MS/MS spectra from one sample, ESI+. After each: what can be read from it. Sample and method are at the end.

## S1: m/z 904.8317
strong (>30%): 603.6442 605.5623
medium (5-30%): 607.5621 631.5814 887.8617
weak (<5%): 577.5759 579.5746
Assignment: The ion is C57H110NO6+. A better scan would help confirm this. tR 29.0 min.

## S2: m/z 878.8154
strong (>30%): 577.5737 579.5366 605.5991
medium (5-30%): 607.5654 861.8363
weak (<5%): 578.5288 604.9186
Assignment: The ion is C55H108NO6+. tR 29.0 min.

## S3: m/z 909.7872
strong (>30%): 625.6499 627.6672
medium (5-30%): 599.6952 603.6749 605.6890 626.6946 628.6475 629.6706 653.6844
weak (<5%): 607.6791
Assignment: The ion is C57H106NaO6+. A better scan would help confirm this. tR 29.0 min.

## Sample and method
MS platform: LTQ Velos ETD
Preparation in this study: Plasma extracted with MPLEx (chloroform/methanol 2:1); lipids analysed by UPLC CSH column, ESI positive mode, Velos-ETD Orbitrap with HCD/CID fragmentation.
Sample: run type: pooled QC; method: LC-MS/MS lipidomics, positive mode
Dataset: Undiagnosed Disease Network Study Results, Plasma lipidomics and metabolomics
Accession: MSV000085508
